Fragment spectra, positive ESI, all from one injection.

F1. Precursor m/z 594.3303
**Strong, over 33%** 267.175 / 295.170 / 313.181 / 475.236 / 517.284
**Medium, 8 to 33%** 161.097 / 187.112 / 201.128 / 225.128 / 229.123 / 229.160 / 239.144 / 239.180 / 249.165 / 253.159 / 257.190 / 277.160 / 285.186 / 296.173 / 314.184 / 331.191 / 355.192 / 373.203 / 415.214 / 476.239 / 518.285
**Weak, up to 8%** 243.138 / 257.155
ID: Tentative formulas, best first: C31H48NO10+ (100% of fragment height). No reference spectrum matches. Elutes at 8.2 min.

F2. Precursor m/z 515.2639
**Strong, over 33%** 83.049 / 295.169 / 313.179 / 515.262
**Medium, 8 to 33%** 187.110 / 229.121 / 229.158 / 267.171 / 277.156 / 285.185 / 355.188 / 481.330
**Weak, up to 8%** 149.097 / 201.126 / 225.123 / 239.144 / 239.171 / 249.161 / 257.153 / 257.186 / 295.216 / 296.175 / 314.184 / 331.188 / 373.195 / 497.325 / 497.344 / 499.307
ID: Best ion formula, uncertain: C29H39O8+. This scan alone may not settle the call. Confidence 0.78. Elutes at 8.0 min.
Peak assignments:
  83.049 = C5H7O+
  149.097 = C10H13O+
  187.110 = C13H15O+
  201.126 = C14H17O+
  229.121 = C15H17O2+
  229.158 = C16H21O+
  239.144 = C17H19O+
  249.161 = C19H21+
  257.153 = C17H21O2+
  267.171 = C19H23O+
  277.156 = C20H21O+
  285.185 = C19H25O2+
  295.169 = C20H23O2+
  313.179 = C20H25O3+
  331.188 = C20H27O4+
  355.188 = C22H27O4+
  515.262 = C29H39O8+ precursor

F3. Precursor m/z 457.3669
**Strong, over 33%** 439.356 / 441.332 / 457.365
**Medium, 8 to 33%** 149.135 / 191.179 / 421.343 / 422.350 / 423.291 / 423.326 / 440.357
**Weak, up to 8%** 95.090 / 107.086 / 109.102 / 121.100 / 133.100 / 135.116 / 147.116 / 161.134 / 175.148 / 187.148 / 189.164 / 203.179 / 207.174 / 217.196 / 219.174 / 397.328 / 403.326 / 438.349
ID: C30H49O3+; most likely C30H48O3 as [M+H]+. No structure assigned. Confidence 0.88. Elutes at 8.3 min.
Peak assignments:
  107.086 = C8H11+
  109.102 = C8H13+
  133.100 = C10H13+
  147.116 = C11H15+
  175.148 = C13H19+
  187.148 = C14H19+
  207.174 = C14H23O+
  217.196 = C16H25+
  219.174 = C15H23O+
  421.343 = C30H45O+
  423.326 = C29H43O2+
  439.356 = C30H47O2+
  441.332 = C29H45O3+
  457.365 = C30H49O3+ precursor

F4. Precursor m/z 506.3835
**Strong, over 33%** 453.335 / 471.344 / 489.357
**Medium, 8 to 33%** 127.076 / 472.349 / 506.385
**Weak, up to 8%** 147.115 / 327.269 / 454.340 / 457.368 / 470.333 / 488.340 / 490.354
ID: C30H52NO5+; most likely C30H48O5 as [M+NH4]+. No structure assigned. Confidence 0.86. Elutes at 8.3 min.
Peak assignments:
  127.076 = C7H11O2+
  147.115 = C11H15+
  327.269 = C23H35O+
  453.335 = C30H45O3+
  471.344 = C30H47O4+
  489.357 = C30H49O5+
  490.354 = C29H48NO5+
  506.385 = C30H52NO5+ precursor

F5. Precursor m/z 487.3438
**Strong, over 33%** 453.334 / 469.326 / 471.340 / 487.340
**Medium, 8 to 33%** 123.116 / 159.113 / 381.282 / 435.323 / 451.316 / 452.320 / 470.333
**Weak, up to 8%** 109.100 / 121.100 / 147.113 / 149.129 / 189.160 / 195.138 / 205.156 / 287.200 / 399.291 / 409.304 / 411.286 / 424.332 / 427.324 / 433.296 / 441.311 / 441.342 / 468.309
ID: Ion formula C30H47O5+; adduct and structure open. Confidence 0.91. Elutes at 8.0 min.
Peak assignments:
  109.100 = C8H13+
  195.138 = C12H19O2+
  205.156 = C14H21O+
  287.200 = C19H27O2+
  381.282 = C26H37O2+
  399.291 = C26H39O3+
  411.286 = C27H39O3+
  427.324 = C28H43O3+
  433.296 = C26H41O5+
  451.316 = C30H43O3+
  469.326 = C30H45O4+
  487.340 = C30H47O5+ precursor

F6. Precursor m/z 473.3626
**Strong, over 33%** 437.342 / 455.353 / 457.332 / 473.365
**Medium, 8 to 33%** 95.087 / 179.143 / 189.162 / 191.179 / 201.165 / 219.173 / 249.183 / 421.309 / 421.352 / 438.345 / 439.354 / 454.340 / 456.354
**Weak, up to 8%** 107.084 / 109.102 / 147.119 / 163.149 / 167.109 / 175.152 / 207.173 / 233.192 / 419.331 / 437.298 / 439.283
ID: Ion formula C30H49O4+; adduct and structure open. This scan alone may not settle the call. Confidence 0.98. Elutes at 8.2 min.
Peak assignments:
  95.087 = C7H11+
  107.084 = C8H11+
  109.102 = C8H13+
  179.143 = C12H19O+
  201.165 = C15H21+
  207.173 = C14H23O+
  219.173 = C15H23O+
  233.192 = C16H25O+
  249.183 = C16H25O2+
  419.331 = C30H43O+
  421.309 = C29H41O2+
  437.342 = C30H45O2+
  455.353 = C30H47O3+
  457.332 = C29H45O4+
  473.365 = C30H49O4+ precursor

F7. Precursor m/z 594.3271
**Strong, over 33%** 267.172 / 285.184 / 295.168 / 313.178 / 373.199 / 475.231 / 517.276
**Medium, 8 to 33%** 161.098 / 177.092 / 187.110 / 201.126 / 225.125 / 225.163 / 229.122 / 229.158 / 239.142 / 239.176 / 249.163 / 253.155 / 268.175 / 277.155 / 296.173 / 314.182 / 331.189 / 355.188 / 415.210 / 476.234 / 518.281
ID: Tentative formulas, best first: C31H48NO10+ (96% of fragment height). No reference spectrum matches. Elutes at 8.5 min.

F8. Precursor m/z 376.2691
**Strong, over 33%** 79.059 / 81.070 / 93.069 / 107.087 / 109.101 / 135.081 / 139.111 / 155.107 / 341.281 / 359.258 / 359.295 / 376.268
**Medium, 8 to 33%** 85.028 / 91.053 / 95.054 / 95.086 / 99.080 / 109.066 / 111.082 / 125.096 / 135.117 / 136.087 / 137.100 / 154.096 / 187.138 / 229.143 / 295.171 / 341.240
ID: By mass alone: 111.082 C7H11O+, 109.066 C7H9O+, 107.087 C8H11+, 95.086 C7H11+, 81.070 C6H9+. Tentative formulas, best first: C19H38NO6+ (66% of fragment height). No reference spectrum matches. Elutes at 8.4 min.

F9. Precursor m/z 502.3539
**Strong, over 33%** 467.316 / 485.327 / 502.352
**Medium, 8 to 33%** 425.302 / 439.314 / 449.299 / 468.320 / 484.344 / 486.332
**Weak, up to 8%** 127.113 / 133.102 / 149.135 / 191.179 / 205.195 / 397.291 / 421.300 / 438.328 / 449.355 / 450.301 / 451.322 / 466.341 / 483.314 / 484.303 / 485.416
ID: C30H48NO5+; most likely C30H44O5 as [M+NH4]+. No structure assigned. Confidence 0.81. Elutes at 8.3 min.
Peak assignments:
  133.102 = C10H13+
  205.195 = C15H25+
  397.291 = C23H41O5+
  425.302 = C28H41O3+
  449.299 = C30H41O3+
  467.316 = C30H43O4+
  484.344 = C30H46NO4+
  485.327 = C30H45O5+
  502.352 = C30H48NO5+ precursor

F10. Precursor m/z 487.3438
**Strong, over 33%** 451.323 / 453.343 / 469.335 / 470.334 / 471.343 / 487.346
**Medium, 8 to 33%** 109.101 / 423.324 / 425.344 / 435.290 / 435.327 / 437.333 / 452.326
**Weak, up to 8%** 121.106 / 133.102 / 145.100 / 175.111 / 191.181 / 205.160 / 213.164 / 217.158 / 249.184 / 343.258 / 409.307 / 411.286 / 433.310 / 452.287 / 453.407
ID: Best ion formula, uncertain: C30H47O5+. Confidence 0.78. Elutes at 8.2 min.
Peak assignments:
  109.101 = C8H13+
  133.102 = C10H13+
  145.100 = C11H13+
  175.111 = C12H15O+
  205.160 = C14H21O+
  213.164 = C16H21+
  217.158 = C15H21O+
  249.184 = C16H25O2+
  409.307 = C28H41O2+
  411.286 = C27H39O3+
  423.324 = C29H43O2+
  425.344 = C29H45O2+
  433.310 = C30H41O2+
  435.290 = C29H39O3+
  451.323 = C30H43O3+
  469.335 = C30H45O4+
  487.346 = C30H47O5+ precursor

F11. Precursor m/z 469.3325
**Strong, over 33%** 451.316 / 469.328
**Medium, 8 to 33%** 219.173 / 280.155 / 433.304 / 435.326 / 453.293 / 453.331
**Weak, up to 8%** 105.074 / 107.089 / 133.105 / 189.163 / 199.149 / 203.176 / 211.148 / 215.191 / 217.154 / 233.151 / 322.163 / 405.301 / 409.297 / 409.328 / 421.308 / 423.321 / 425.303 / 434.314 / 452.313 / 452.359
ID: Ion formula C30H45O4+; adduct and structure open. Elutes at 8.0 min.

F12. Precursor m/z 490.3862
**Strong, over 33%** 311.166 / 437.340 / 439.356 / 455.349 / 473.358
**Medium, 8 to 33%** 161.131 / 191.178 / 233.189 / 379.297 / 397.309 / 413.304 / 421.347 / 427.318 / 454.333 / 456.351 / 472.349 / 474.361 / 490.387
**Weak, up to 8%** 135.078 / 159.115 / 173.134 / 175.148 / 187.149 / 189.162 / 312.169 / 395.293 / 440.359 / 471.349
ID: C30H52NO4+; most likely C30H48O4 as [M+NH4]+. No structure assigned. Confidence 0.89. Elutes at 8.5 min.
Peak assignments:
  135.078 = C9H11O+
  159.115 = C12H15+
  173.134 = C13H17+
  175.148 = C13H19+
  187.149 = C14H19+
  233.189 = C16H25O+
  379.297 = C27H39O+
  395.293 = C27H39O2+
  397.309 = C27H41O2+
  413.304 = C27H41O3+
  427.318 = C28H43O3+
  437.340 = C30H45O2+
  455.349 = C30H47O3+
  473.358 = C30H49O4+
  490.387 = C30H52NO4+ precursor

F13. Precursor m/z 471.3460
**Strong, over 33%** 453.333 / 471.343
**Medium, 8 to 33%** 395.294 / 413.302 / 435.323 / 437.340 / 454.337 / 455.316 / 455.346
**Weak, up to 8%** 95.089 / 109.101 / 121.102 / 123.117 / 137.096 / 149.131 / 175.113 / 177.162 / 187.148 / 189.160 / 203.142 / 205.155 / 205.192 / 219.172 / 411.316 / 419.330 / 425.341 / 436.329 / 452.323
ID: C30H47O4+; most likely C30H46O4 as [M+H]+. No structure assigned. Confidence 0.74. Elutes at 8.5 min.
Peak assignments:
  109.101 = C8H13+
  137.096 = C9H13O+
  175.113 = C12H15O+
  177.162 = C13H21+
  187.148 = C14H19+
  203.142 = C14H19O+
  219.172 = C15H23O+
  395.294 = C27H39O2+
  413.302 = C27H41O3+
  425.341 = C29H45O2+
  435.323 = C30H43O2+
  453.333 = C30H45O3+
  455.316 = C29H43O4+
  471.343 = C30H47O4+ precursor

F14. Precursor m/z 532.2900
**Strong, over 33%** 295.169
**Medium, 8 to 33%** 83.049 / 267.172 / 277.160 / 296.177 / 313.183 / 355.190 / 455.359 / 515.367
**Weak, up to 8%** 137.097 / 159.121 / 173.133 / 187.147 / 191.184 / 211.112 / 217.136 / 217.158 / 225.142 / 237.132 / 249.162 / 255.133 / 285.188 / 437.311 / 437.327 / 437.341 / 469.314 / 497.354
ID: C29H42NO8+; most likely C29H38O8 as [M+NH4]+. No structure assigned. This scan alone may not settle the call. Confidence 0.86. Elutes at 8.1 min.
Peak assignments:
  83.049 = C5H7O+
  137.097 = C9H13O+
  173.133 = C13H17+
  187.147 = C14H19+
  211.112 = C15H15O+
  217.158 = C15H21O+
  237.132 = C10H21O6+
  249.162 = C19H21+
  267.172 = C19H23O+
  277.160 = C20H21O+
  295.169 = C20H23O2+
  355.190 = C22H27O4+

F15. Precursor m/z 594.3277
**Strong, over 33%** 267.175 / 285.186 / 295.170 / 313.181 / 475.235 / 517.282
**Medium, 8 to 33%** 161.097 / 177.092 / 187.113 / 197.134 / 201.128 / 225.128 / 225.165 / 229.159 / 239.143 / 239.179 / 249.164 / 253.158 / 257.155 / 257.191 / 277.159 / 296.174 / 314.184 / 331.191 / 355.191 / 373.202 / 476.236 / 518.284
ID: [M+NH4]+ of C31H44O10; a weak lead is CCC(C)C(=O)OC1C(C)C(=O)C23CC(C)C(OC(C)=O)C2(C=C(C)C(OC(C)=O)C(OC(C)=O)C2C1C2(C)C)O3 or something close to it. Likely class: Prenol lipids. Confidence 0.51. Elutes at 8.2 min.
Peak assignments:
  161.097 = C11H13O+
  177.092 = C11H13O2+
  187.113 = C13H15O+
  197.134 = C15H17+
  201.128 = C14H17O+
  225.128 = C16H17O+
  225.165 = C17H21+
  229.159 = C16H21O+
  239.143 = C17H19O+
  239.179 = C18H23+
  249.164 = C19H21+
  253.158 = C18H21O+
  257.155 = C17H21O2+
  257.191 = C18H25O+
  267.175 = C19H23O+
  277.159 = C20H21O+
  285.186 = C19H25O2+
  295.170 = C20H23O2+
  313.181 = C20H25O3+
  331.191 = C20H27O4+
  355.191 = C22H27O4+
  475.235 = C26H35O8+
  517.282 = C29H41O8+

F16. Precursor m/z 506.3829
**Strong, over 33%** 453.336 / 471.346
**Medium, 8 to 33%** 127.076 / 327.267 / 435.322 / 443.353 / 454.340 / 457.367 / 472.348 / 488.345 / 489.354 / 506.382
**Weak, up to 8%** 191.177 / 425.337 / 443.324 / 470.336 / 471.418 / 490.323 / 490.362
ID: C30H52NO5+; most likely C30H48O5 as [M+NH4]+. No structure assigned. Confidence 0.86. Elutes at 8.3 min.
Peak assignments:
  127.076 = C7H11O2+
  327.267 = C23H35O+
  425.337 = C29H45O2+
  435.322 = C30H43O2+
  443.353 = C29H47O3+
  453.336 = C30H45O3+
  471.346 = C30H47O4+
  489.354 = C30H49O5+
  506.382 = C30H52NO5+ precursor

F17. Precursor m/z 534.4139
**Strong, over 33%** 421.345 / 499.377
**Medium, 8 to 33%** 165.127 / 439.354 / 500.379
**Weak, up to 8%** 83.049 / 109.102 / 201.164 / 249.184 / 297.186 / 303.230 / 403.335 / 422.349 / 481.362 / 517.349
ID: C32H56NO5+; most likely C32H52O5 as [M+NH4]+. No structure assigned. Confidence 0.90. Elutes at 8.4 min.
Peak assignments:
  83.049 = C5H7O+
  109.102 = C8H13+
  165.127 = C11H17O+
  201.164 = C15H21+
  249.184 = C16H25O2+
  303.230 = C20H31O2+
  403.335 = C30H43+
  421.345 = C30H45O+
  439.354 = C30H47O2+
  481.362 = C32H49O3+
  499.377 = C32H51O4+

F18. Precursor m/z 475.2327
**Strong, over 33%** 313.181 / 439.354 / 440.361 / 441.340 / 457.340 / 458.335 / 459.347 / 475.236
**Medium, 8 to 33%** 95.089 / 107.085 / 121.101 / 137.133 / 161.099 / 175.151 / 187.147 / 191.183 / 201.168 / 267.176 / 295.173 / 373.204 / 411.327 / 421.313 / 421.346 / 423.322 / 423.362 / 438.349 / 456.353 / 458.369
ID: Ion formula C26H35O8+; adduct and structure open. This scan alone may not settle the call. Some main peaks are unassigned, so the spectrum may be mixed. Elutes at 8.2 min.

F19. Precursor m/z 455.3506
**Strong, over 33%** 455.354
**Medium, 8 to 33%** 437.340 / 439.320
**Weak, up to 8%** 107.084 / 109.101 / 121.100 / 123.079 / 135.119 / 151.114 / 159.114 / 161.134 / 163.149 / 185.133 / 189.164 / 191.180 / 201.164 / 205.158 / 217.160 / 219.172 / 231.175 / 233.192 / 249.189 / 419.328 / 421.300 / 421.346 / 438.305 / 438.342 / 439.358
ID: C30H47O3+; most likely C30H46O3 as [M+H]+. No structure assigned. Confidence 0.77. Elutes at 8.2 min.
Peak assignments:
  107.084 = C8H11+
  109.101 = C8H13+
  123.079 = C8H11O+
  185.133 = C14H17+
  201.164 = C15H21+
  205.158 = C14H21O+
  217.160 = C15H21O+
  219.172 = C15H23O+
  231.175 = C16H23O+
  233.192 = C16H25O+
  419.328 = C30H43O+
  437.340 = C30H45O2+
  439.320 = C29H43O3+
  455.354 = C30H47O3+ precursor

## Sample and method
Source given for the study: eudicotyledons
Instrument: Maxis II q-TOF
Preparation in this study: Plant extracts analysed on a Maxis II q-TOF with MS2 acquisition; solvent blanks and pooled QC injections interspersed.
Study: Various plant parts
Tags: Euphorbia, LC-MS
